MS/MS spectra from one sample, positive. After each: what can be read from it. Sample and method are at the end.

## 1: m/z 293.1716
109.1009 (1), 111.0049 (2, C3H4NaO3+), 123.0801 (1), 137.0962 (1), 151.0750 (1), 171.1192 (1), 205.1192 (1), 205.1559 (24, C12H22NaO+ (loss of C3H4O3)), 215.1427 (1), 231.1715 (11, C14H24NaO+ (loss of CH2O3)), 233.0813 (1), 233.1161 (1), 235.1291 (1), 247.1664 (5, C14H24NaO2+ (loss of CH2O2)), 261.1118 (1), 265.0489 (1), 265.0846 (2), 275.1612 (23, C15H24NaO3+ (loss of H2O)), 293.1716 (100, C15H26NaO4+ precursor)
Call: Likely formula C15H26O4 ([M+Na]+, ion C15H26NaO4+). It comes off at 6.7 min.

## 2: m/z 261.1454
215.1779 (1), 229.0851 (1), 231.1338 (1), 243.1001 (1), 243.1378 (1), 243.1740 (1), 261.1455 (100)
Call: Composition C14H22NaO3+; not identified further. This ion alone may not settle the call. It comes off at 6.6 min.

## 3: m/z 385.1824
95.0846 (10, C7H11+), 109.0999 (10, C8H13+), 121.0615 (11, C6H10NaO+), 123.0412 (29, C5H8NaO2+), 125.0956 (5, C8H13O+), 137.0571 (28, C6H10NaO2+), 139.0723 (8, C6H12NaO2+), 165.0512 (8, C7H10NaO3+), 179.0669 (4, C8H12NaO3+), 179.1040 (15, C9H16NaO2+), 181.0821 (6, C8H14NaO3+), 183.0626 (14, C7H12NaO4+), 185.1126 (7), 196.0690 (11), 197.0774 (13, C8H14NaO4+), 197.1136 (9, C9H18NaO3+), 229.1400 (5, C10H22NaO4+), 237.1090 (6, C11H18NaO4+), 253.1022 (5), 255.1194 (100, C11H20NaO5+), 255.1560 (7, C12H24NaO4+), 285.1295 (69, C12H22NaO6+), 305.1346 (18), 311.1444 (6, C14H24NaO6+ (loss of C3H6O2)), 325.1017 (6), 339.1191 (5), 353.0958 (6), 385.1818 (54, C17H30NaO8+ precursor)
Call: Best ion formula, uncertain: C17H30NaO8+. It comes off at 6.7 min.

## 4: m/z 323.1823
95.0853 (1, C7H11+), 137.0962 (1, C9H13O+), 157.0834 (1, C6H14NaO3+), 179.1057 (1, C11H15O2+), 193.0836 (1, C9H14NaO3+), 207.0993 (1, C10H16NaO3+), 235.1308 (1), 235.1665 (1, C13H24NaO2+ (loss of C3H4O3)), 251.1266 (1), 261.1833 (1), 263.1252 (2, C13H20NaO4+ (loss of C3H8O)), 277.0868 (1), 277.1779 (1), 279.1570 (1), 287.1639 (1), 291.1560 (2, C15H24NaO4+ (loss of CH4O)), 295.0983 (1), 305.0807 (1), 305.1715 (3, C16H26NaO4+ (loss of H2O)), 305.2101 (1), 323.1817 (100, C16H28NaO5+ precursor)
Call: Best ion formula, uncertain: C16H28NaO5+. A better scan would help confirm this. It comes off at 6.8 min.

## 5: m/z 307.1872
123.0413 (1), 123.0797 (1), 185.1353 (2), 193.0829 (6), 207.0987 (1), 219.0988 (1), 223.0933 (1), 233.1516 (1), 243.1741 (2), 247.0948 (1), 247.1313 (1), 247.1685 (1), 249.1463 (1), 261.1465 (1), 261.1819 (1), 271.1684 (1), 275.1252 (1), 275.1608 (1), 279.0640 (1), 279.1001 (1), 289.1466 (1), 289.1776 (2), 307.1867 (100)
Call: Best ion formula, uncertain: C16H28NaO4+. This ion alone may not settle the call. It comes off at 6.6 min.

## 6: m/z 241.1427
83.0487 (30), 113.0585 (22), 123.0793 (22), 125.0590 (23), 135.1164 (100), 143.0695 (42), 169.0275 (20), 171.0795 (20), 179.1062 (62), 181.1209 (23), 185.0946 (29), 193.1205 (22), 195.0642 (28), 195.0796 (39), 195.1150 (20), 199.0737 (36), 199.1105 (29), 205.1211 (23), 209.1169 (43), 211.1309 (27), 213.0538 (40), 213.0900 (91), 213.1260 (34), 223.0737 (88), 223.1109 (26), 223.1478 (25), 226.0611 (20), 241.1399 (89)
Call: Best ion formula, uncertain: C13H21O4+. A better scan would help confirm this. It comes off at 6.9 min.

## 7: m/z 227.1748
83.0851 (1), 100.1114 (65, C6H14N+), 117.1381 (2), 125.0957 (1), 139.0865 (1), 155.0691 (2), 157.0647 (1), 171.0795 (1), 181.0491 (1), 181.1013 (1), 185.0585 (1), 185.0950 (1), 189.1110 (1), 199.0743 (4), 199.1106 (2), 209.0952 (2), 209.1640 (42, C12H21N2O+ (loss of H2O)), 227.1746 (100, C12H23N2O2+ precursor)
Call: [M+H]+ of C12H22N2O2; best candidate, uncertain: 1,8-diazacyclotetradecane-2,7-dione, O=C1CCCCC(=O)NCCCCCCN1. It comes off at 6.8 min.
Structure candidates for C12H22N2O2 [M+H]+, most likely first: 1,8-diazacyclotetradecane-2,7-dione, O=C1CCCCC(=O)NCCCCCCN1 (63%); something else (37%)

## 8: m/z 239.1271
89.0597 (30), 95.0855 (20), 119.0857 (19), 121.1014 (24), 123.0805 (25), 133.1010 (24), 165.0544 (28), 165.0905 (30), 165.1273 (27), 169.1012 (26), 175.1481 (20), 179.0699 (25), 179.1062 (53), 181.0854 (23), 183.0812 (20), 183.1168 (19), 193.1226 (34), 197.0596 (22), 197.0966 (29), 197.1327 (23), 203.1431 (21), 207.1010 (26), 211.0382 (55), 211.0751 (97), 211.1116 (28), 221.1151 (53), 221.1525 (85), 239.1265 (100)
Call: Composition C13H19O4+; not identified further. A better scan would help confirm this. It comes off at 6.6 min.

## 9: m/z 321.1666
109.1012 (1), 123.0806 (1), 153.0905 (1), 163.1110 (1), 181.1221 (2, C11H17O2+), 205.0478 (1), 205.1210 (1), 207.0993 (2, C10H16NaO3+), 221.1162 (1), 233.1524 (1), 257.1888 (1), 259.1669 (1), 261.1103 (1), 261.1456 (5, C14H22NaO3+ (loss of C2H4O2)), 261.1839 (1), 263.1610 (2, C14H24NaO3+ (loss of C2H2O2)), 275.0696 (1), 275.1638 (1), 275.2004 (2), 277.0837 (1), 277.1771 (3, C15H26NaO3+ (loss of CO2)), 285.1835 (1), 289.1403 (28, C15H22NaO4+ (loss of CH4O)), 293.0793 (1), 293.1140 (1), 303.1570 (2), 303.1940 (3), 321.1665 (100, C16H26NaO5+ precursor)
Call: Likely formula C16H26O5 ([M+Na]+, ion C16H26NaO5+). It comes off at 6.7 min.

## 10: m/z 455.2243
81.0702 (3, C6H9+), 83.0487 (5, C5H7O+), 123.0414 (9, C5H8NaO2+), 137.0573 (3, C6H10NaO2+), 193.0829 (4, C9H14NaO3+), 197.0783 (4, C8H14NaO4+), 207.0987 (4, C10H16NaO3+), 209.0790 (6), 211.0938 (14, C9H16NaO4+), 225.0727 (3, C9H14NaO5+), 227.0890 (3, C9H16NaO5+), 229.1429 (4, C12H21O4+), 239.0885 (4, C10H16NaO5+), 241.0677 (3, C9H14NaO6+), 245.1391 (5), 251.1250 (5, C12H20NaO4+), 253.1049 (4), 267.1198 (17, C12H20NaO5+), 302.0977 (3, C13H18O8+•), 309.1677 (7, C17H25O5+), 320.0282 (3), 321.1659 (4, C16H26NaO5+), 367.1725 (3), 370.3025 (3), 381.0738 (3), 381.1845 (3), 437.0645 (5), 455.2215 (100, C21H36NaO9+ precursor)
Call: Best ion formula, uncertain: C21H36NaO9+. It comes off at 6.8 min.

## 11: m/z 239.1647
89.0592 (10), 107.0845 (11, C8H11+), 123.0791 (9, C8H11O+), 125.0954 (9, C8H13O+), 137.0951 (12, C9H13O+), 139.0748 (10, C8H11O2+), 151.1109 (10, C10H15O+ (loss of C4H8O2)), 153.0897 (9, C9H13O2+ (loss of C5H10O)), 161.1320 (10, C12H17+ (loss of C2H6O3)), 165.0539 (15), 165.0903 (9, C10H13O2+ (loss of C4H10O)), 179.0692 (12), 179.1055 (30, C11H15O2+ (loss of C3H8O)), 179.1419 (10, C12H19O+ (loss of C2H4O2)), 181.0841 (15), 183.0791 (12), 193.1229 (18), 193.1577 (12, C13H21O+ (loss of CH2O2)), 197.0952 (10), 197.1317 (11), 203.1417 (8, C14H19O+ (loss of 2 H2O)), 211.0375 (11), 211.0746 (50), 211.1114 (16), 221.0956 (13), 221.1163 (29), 221.1518 (44, C14H21O2+ (loss of H2O)), 239.1631 (100, C14H23O3+ precursor)
Call: Best ion formula, uncertain: C14H23O3+. It comes off at 6.6 min.

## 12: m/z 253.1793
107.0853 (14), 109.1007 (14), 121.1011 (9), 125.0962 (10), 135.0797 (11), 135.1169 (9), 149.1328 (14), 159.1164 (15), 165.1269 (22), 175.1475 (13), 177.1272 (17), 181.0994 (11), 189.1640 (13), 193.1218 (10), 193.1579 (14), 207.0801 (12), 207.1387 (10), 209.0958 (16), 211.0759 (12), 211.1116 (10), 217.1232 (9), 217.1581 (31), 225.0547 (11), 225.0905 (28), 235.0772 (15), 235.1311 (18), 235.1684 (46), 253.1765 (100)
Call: Neutral losses: H2O to 235.1684, 2 H2O to 217.1581, C2H4O2 to 193.1579, CH2O2 + H2O to 189.1640. By mass alone: 165.1269 C11H17O+, 135.1169 C10H15+, 135.0797 C9H11O+, 121.1011 C9H13+, 109.1007 C8H13+, 107.0853 C8H11+. Formula: undetermined. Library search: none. It comes off at 6.8 min.

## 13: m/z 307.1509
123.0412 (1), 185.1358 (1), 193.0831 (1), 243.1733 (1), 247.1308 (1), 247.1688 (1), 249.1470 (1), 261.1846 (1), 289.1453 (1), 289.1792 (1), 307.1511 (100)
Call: Best ion formula, uncertain: C15H24NaO5+. It comes off at 6.7 min.

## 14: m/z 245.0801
83.0487 (17, C5H7O+), 133.0280 (18, C8H5O2+), 151.0386 (2), 161.0229 (39, C9H5O3+ (loss of C5H8O)), 163.0385 (2), 175.0387 (2), 179.0334 (2), 189.0177 (37), 199.0749 (2), 203.0697 (5, C12H11O3+ (loss of C2H2O)), 207.0282 (100), 217.0847 (1), 227.0698 (3), 245.0799 (82, C14H13O4+ precursor)
Call: Likely formula C14H12O4 ([M+H]+, ion C14H13O4+). Class: Coumarins and derivatives. It comes off at 6.6 min.
Structure candidates for C14H12O4 [M+H]+, most likely first: CC1(C)CC(=O)c2c(ccc3ccc(=O)oc23)O1 (in silico) (12%); Graveolone, CC1(C)CC(=O)c2cc3ccc(=O)oc3cc2O1 (6%); 2,2-dimethyl-3H-pyrano[2,3-f]chromene-4,8-dione, CC1(C)CC(=O)c2ccc3oc(=O)ccc3c2O1 (4%); something else (78%)

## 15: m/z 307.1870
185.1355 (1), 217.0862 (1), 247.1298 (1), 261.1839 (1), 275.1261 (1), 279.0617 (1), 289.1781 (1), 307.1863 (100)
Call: Best ion formula, uncertain: C16H28NaO4+. A better scan would help confirm this. It comes off at 6.9 min.

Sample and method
Source given for the study: environmental samples
Instrument: LTQ Orbitrap Elite
This injection: material: sea spray aerosol on filter
Dataset: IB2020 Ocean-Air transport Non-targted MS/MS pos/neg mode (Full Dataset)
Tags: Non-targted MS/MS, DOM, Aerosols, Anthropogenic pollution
